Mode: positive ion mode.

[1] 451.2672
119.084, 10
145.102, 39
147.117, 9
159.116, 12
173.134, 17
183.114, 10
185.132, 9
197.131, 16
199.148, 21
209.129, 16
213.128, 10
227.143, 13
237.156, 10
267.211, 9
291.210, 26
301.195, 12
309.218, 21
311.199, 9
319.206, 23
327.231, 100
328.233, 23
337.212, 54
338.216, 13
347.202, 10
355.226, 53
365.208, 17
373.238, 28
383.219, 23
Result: Ion formula probably C25H39O7+. Confidence 0.55. Eluted at 5.4 min.
Fragment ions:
  383.219 C24H31O4+ (loss of CH8O3)
  373.238 C23H33O4+ (loss of C2H6O3)
  365.208 C24H29O3+ (loss of CH10O4)
  355.226 C23H31O3+ (loss of C2H8O4)
  347.202 C24H27O2+
  327.231 C22H31O2+
  319.206 C23H27O+
  309.218 C22H29O+
  301.195 C23H25+
  291.210 C22H27+
  267.211 C20H27+
  227.143 C16H19O+
  213.128 C15H17O+
  199.148 C15H19+
  197.131 C15H17+
  185.132 C14H17+
  173.134 C13H17+
  159.116 C12H15+
  147.117 C11H15+
  145.102 C11H13+
  119.084 C9H11+

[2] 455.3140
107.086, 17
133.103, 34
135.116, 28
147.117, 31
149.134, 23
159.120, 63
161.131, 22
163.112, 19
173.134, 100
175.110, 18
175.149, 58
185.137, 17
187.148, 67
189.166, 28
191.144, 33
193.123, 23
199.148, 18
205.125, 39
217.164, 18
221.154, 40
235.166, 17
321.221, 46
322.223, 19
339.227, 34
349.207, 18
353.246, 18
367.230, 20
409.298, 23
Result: Small ions: 147.117 C11H15+, 107.086 C8H11+. No confident formula. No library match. Eluted at 5.7 min.

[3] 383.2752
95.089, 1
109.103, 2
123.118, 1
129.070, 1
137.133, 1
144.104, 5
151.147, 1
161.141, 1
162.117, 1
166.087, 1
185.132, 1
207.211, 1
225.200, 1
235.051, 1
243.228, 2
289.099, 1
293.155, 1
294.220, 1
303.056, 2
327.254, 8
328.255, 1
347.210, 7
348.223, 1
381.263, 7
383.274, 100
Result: Small ions: 161.141 C6H17N4O+, 137.133 C10H17+. No confident formula. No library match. Eluted at 5.6 min.

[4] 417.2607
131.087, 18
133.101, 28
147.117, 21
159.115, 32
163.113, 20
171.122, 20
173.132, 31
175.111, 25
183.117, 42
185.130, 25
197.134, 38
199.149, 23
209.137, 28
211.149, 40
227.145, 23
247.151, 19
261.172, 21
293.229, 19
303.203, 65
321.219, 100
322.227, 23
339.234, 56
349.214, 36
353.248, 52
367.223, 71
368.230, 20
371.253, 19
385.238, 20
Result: C25H37O5+; most likely C25H36O5 as [M+H]+. No structure assigned. Class: Steroids and steroid derivatives. Confidence 0.81. Eluted at 5.6 min.
Fragment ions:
  385.238 C24H33O4+ (loss of CH4O)
  367.223 C24H31O3+ (loss of CH6O2)
  353.248 C24H33O2+ (loss of CH2O2 + H2O)
  349.214 C24H29O2+ (loss of CH8O3)
  339.234 C23H31O2+ (loss of C2H6O3)
  321.219 C23H29O+ (loss of C2H8O4)
  293.229 C22H29+
  227.145 C16H19O+
  211.149 C16H19+
  209.137 C9H21O5+
  199.149 C15H19+
  197.134 C15H17+
  183.117 C14H15+
  175.111 C12H15O+
  173.132 C13H17+
  163.113 C11H15O+
  159.115 C12H15+
  147.117 C11H15+
  133.101 C10H13+
  131.087 C10H11+
Ranked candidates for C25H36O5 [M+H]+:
  COC(=O)CCC(C)C1CCC2C3C(=O)CC4CC(=O)CCC4(C)C3CC(=O)C12C (22%)
  other (78%)

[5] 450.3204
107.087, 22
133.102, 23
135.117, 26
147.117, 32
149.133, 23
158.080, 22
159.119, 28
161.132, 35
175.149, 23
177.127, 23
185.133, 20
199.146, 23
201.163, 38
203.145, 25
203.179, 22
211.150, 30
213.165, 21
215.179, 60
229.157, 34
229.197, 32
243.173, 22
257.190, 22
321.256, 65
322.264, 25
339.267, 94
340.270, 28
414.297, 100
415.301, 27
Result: [M+H]+ of C26H43NO5, probably Glycoursodeoxycholic acid, CC(CCC(=O)NCC(=O)O)C1CCC2C3C(O)CC4CC(O)CCC4(C)C3CCC12C. Class: Steroids and steroid derivatives. Confidence 0.81. Eluted at 5.1 min.
Fragment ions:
  414.297 C26H40NO3+ (loss of 2 H2O)
  339.267 C24H35O+
  321.256 C24H33+
  257.190 C18H25O+
  243.173 C17H23O+
  229.157 C16H21O+
  215.179 C16H23+
  213.165 C16H21+
  211.150 C16H19+
  203.179 C15H23+
  203.145 C14H19O+
  201.163 C15H21+
  199.146 C15H19+
  185.133 C14H17+
  177.127 C12H17O+
  175.149 C13H19+
  161.132 C12H17+
  158.080 C7H12NO3+ (*C(C)CCC(=O)NCC(=O)O)
  149.133 C11H17+
  147.117 C11H15+
  135.117 C10H15+
  133.102 C10H13+
Ranked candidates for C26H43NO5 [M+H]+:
  Glycoursodeoxycholic acid, CC(CCC(=O)NCC(=O)O)C1CCC2C3C(O)CC4CC(O)CCC4(C)C3CCC12C (81%)
  glycodeoxycholic acid, CC(CCC(=O)NCC(=O)O)C1CCC2C3CCC4CC(O)CCC4(C)C3CC(O)C12C (3%)
  other (16%)

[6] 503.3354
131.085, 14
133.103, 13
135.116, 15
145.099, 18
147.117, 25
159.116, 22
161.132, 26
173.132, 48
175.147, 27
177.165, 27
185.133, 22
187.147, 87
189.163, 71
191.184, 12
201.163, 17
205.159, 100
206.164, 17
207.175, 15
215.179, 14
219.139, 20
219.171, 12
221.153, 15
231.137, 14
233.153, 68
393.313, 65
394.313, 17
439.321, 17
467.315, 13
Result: Ion formula probably C30H47O6+. This scan alone may not settle the call. Confidence 0.84. Eluted at 5.2 min.
Fragment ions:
  467.315 C30H43O4+ (loss of 2 H2O)
  439.321 C29H43O3+ (loss of CH2O2 + H2O)
  393.313 C28H41O+
  233.153 C15H21O2+
  231.137 C15H19O2+
  221.153 C14H21O2+
  219.139 C14H19O2+
  215.179 C16H23+
  207.175 C14H23O+
  205.159 C14H21O+
  201.163 C15H21+
  189.163 C14H21+
  187.147 C14H19+
  185.133 C14H17+
  177.165 C13H21+
  175.147 C13H19+
  173.132 C13H17+
  161.132 C12H17+
  159.116 C12H15+
  147.117 C11H15+
  135.116 C10H15+
  131.085 C10H11+

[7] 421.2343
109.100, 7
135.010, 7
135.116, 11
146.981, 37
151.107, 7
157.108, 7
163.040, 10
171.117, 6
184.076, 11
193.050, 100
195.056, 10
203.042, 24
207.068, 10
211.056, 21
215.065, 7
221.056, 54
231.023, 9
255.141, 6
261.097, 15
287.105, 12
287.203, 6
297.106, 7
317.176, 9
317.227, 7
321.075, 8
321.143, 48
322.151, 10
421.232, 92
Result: Ion formula probably C18H39NaO7P+. Eluted at 7.2 min.

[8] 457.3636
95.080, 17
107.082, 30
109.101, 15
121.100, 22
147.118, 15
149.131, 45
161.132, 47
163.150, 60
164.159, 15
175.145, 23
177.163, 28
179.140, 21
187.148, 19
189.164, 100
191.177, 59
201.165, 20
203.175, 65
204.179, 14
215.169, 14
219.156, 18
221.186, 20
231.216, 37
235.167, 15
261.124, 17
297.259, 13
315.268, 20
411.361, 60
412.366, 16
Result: Mass differences fit CH2O2 to 411.361. Small ions: 109.101 C8H13+. No confident formula. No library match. Eluted at 7.2 min.

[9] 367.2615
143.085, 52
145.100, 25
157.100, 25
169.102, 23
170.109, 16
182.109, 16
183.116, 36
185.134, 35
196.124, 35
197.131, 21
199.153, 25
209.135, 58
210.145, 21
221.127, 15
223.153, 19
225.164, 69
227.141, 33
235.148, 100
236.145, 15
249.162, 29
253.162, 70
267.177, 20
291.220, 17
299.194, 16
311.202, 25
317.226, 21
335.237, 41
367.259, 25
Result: Composition C25H35O2+; not identified further. This scan alone may not settle the call. Confidence 0.90. Eluted at 5.3 min.
Fragment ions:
  367.259 C25H35O2+ precursor
  335.237 C24H31O+ (loss of CH4O)
  317.226 C24H29+ (loss of CH6O2)
  311.202 C21H27O2+ (loss of C4H8)
  249.162 C19H21+
  235.148 C18H19+
  227.141 C16H19O+
  225.164 C17H21+
  197.131 C15H17+
  183.116 C14H15+
  169.102 C13H13+
  157.100 C12H13+
  145.100 C11H13+
  143.085 C11H11+

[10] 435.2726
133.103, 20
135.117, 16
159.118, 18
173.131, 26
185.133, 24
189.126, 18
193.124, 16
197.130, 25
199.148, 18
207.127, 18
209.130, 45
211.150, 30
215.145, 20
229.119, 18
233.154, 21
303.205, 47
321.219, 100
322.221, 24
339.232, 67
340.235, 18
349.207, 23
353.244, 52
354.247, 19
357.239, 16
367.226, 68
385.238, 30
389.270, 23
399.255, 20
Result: Ion formula probably C25H39O6+. This ion alone may not settle the call. Confidence 0.77. Eluted at 5.6 min.
Fragment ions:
  399.255 C25H35O4+ (loss of 2 H2O)
  389.270 C24H37O4+ (loss of CH2O2)
  385.238 C24H33O4+ (loss of CH6O2)
  367.226 C24H31O3+ (loss of CH8O3)
  357.239 C23H33O3+ (loss of C2H6O3)
  353.244 C24H33O2+ (loss of CH6O4)
  339.232 C23H31O2+ (loss of C2H8O4)
  321.219 C23H29O+
  233.154 C15H21O2+
  209.130 C16H17+
  199.148 C15H19+
  197.130 C15H17+
  189.126 C13H17O+
  185.133 C14H17+
  173.131 C13H17+
  135.117 C10H15+

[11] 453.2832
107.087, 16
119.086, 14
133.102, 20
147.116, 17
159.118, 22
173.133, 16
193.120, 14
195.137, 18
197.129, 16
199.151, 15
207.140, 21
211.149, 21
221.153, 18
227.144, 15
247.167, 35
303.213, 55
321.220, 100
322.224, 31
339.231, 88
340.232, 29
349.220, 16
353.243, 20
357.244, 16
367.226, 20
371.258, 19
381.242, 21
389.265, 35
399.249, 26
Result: Ion formula probably C25H41O7+. Confidence 0.55. Eluted at 5.4 min.
Fragment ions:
  399.249 C25H35O4+ (loss of 3 H2O)
  389.265 C24H37O4+ (loss of CH2O2 + H2O)
  381.242 C25H33O3+ (loss of H8O4)
  371.258 C24H35O3+ (loss of CH6O4)
  367.226 C24H31O3+ (loss of CH10O4)
  357.244 C23H33O3+ (loss of C2H8O4)
  349.220 C17H33O7+
  339.231 C23H31O2+
  321.220 C23H29O+
  303.213 C23H27+
  247.167 C16H23O2+
  227.144 C16H19O+
  221.153 C14H21O2+
  211.149 C16H19+
  207.140 C13H19O2+
  195.137 C12H19O2+
  173.133 C13H17+
  159.118 C12H15+
  147.116 C11H15+
  133.102 C10H13+
  119.086 C9H11+
  107.087 C8H11+

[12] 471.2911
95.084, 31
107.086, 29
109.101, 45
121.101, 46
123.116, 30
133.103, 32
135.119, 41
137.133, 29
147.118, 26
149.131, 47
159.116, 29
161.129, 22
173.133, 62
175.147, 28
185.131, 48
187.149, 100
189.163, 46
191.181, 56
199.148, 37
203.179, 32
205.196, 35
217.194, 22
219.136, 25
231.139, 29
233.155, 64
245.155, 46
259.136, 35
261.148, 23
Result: Small ions: 137.133 C10H17+, 107.086 C8H11+. No confident formula. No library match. Eluted at 5.2 min.

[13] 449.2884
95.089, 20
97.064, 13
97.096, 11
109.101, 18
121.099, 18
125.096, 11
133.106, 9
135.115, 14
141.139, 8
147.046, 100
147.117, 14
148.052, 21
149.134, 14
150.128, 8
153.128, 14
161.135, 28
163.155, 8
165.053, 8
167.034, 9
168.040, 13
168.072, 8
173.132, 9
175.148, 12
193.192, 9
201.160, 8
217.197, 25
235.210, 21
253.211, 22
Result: Ion formula probably C26H41O6+. This ion alone may not settle the call. Much of the strong signal is not assigned to this ion. Eluted at 6.3 min.

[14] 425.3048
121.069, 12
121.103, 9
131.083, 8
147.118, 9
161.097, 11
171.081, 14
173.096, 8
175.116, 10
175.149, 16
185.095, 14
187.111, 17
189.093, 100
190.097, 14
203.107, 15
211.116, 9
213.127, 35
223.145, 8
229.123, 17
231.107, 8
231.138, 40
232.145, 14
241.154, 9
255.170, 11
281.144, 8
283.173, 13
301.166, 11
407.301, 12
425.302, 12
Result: Ion formula probably C28H41O3+. Confidence 0.72. Eluted at 7.3 min.
Fragment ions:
  425.302 C28H41O3+ precursor
  231.138 C15H19O2+
  229.123 C15H17O2+
  213.127 C15H17O+
  203.107 C13H15O2+
  187.111 C13H15O+
  185.095 C13H13O+
  175.149 C13H19+
  173.096 C12H13O+
  171.081 C12H11O+
  161.097 C11H13O+
  121.103 C9H13+

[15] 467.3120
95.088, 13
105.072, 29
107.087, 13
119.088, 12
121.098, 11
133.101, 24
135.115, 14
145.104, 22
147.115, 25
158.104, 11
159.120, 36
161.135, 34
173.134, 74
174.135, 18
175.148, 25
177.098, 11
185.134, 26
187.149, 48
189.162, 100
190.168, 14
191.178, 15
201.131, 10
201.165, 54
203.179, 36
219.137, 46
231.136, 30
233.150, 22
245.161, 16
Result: Ion formula probably C28H44NaO4+. This ion alone may not settle the call. Confidence 0.87. Eluted at 5.2 min.
Fragment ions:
  233.150 C13H22NaO2+
  203.179 C15H23+
  201.165 C15H21+
  187.149 C14H19+
  175.148 C13H19+
  133.101 C10H13+
  107.087 C8H11+

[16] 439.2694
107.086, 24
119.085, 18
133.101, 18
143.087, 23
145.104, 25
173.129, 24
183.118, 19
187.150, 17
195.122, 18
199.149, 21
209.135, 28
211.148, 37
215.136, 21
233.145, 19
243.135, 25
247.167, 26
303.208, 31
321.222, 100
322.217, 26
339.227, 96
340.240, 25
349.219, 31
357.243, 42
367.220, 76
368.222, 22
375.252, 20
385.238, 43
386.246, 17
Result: Ion formula probably C24H39O7+. Eluted at 5.1 min.

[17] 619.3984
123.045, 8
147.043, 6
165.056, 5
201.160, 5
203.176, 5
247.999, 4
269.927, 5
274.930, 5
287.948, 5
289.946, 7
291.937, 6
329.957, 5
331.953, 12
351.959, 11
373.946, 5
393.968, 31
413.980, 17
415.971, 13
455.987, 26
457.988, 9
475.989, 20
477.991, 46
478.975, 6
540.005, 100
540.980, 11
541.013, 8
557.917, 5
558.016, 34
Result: Ion formula probably C32H61KNaO7+. This ion alone may not settle the call. Much of the strong signal is not assigned to this ion. Eluted at 6.4 min.

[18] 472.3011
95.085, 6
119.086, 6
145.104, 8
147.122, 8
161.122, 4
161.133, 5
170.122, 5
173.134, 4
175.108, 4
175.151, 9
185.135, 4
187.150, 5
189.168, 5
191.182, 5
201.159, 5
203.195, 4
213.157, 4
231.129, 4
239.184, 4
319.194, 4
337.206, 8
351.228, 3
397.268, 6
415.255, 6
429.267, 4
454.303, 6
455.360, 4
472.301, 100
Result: Composition C26H43NNaO5+; not identified further. This scan alone may not settle the call. Eluted at 5.1 min.

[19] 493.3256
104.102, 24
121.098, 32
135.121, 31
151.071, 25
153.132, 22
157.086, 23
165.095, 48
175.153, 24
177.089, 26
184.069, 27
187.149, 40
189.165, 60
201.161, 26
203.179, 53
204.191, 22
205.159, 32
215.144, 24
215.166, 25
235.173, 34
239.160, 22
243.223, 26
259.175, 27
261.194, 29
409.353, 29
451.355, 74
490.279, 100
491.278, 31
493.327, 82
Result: Composition C30H46NaO4+; not identified further. This ion alone may not settle the call. Much of the strong signal is not assigned to this ion. Eluted at 6.2 min.

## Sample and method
Source given for the study: animalia
Instrument: maXis
Preparation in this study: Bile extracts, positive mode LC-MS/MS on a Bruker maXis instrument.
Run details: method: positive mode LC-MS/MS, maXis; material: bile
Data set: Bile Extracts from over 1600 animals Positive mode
Keywords: Bile Acids, Animals, Bile Salts
